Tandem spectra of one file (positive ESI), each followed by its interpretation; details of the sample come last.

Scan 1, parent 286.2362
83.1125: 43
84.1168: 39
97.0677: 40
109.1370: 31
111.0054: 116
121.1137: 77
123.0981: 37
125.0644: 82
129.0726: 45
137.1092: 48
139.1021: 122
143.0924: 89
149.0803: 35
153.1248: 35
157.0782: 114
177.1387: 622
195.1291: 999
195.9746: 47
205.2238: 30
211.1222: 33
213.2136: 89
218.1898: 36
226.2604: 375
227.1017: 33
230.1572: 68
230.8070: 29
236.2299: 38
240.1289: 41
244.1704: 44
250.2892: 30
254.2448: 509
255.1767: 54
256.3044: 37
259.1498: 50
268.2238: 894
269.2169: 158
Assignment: Best ion formula, uncertain: C16H32NO3+. Much of the strong signal is not assigned to this ion. tR 693 s.

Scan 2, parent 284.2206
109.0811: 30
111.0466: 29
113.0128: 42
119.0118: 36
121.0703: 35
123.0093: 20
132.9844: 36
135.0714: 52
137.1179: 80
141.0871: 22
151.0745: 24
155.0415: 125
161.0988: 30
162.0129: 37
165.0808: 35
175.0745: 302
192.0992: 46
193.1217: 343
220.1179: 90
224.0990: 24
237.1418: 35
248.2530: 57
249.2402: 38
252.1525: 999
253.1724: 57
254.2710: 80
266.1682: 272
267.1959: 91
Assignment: Ion formula C16H30NO3+; adduct and structure open. A better scan would help confirm this. Much of the strong signal is not assigned to this ion. tR 571 s.

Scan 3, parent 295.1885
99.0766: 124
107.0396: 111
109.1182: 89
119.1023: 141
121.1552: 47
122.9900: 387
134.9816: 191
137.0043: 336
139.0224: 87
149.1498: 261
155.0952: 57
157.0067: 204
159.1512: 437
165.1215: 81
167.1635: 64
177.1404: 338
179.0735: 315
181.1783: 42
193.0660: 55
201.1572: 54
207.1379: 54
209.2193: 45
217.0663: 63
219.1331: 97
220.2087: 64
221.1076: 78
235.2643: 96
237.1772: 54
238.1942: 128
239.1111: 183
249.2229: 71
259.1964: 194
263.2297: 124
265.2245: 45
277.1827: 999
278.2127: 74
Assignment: Best ion formula, uncertain: C17H27O4+. Much of the strong signal is not assigned to this ion. tR 565 s.

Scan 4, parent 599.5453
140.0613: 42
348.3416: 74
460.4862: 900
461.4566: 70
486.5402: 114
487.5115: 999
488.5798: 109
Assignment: Reads as inorganic or metal-containing ion. A better scan would help confirm this. (p = 0.78). tR 582 s.

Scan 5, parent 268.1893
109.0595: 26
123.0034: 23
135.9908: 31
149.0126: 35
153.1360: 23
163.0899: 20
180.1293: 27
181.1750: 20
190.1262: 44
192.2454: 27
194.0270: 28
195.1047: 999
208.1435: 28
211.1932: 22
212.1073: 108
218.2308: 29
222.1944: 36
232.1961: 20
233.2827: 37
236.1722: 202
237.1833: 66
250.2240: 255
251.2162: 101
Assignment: Best ion formula, uncertain: C15H26NO3+. Much of the strong signal is not assigned to this ion. tR 635 s.

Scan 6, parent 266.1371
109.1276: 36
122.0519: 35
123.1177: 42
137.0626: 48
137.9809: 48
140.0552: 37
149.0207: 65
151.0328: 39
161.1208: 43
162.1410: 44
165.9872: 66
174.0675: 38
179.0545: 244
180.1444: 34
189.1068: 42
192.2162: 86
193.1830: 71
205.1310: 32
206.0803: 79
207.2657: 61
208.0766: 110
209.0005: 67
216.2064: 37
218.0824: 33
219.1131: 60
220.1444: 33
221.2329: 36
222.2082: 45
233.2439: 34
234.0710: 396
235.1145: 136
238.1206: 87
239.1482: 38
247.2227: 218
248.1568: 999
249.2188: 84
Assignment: Best ion formula, uncertain: C14H20NO4+. Much of the strong signal is not assigned to this ion. tR 620 s.

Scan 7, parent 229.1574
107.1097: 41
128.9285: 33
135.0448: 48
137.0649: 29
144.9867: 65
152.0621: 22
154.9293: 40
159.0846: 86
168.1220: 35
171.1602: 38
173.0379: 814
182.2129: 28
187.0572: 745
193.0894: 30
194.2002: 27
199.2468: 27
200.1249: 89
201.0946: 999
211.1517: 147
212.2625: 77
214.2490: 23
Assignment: Ion formula C16H21O+; adduct and structure open. A better scan would help confirm this. Much of the strong signal is not assigned to this ion. tR 569 s.

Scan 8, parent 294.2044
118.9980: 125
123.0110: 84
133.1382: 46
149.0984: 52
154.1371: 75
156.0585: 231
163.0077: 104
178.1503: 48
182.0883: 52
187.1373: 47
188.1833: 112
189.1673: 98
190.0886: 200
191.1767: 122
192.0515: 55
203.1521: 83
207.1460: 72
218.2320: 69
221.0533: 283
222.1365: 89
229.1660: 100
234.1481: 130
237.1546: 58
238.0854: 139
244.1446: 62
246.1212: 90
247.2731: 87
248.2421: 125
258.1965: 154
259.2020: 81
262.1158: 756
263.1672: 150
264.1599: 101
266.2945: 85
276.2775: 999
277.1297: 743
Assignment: Best ion formula, uncertain: C17H28NO3+. Much of the strong signal is not assigned to this ion. tR 622 s.

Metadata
Organism or sample type: Homo sapiens
Acquired on: LTQ Orbitrap Velos
Time: 0 hours
Method: lipidomics, positive mode
Treatment: MERS-CoV delta35 mutant infection
Material: Calu-3 2B4 cells
Study: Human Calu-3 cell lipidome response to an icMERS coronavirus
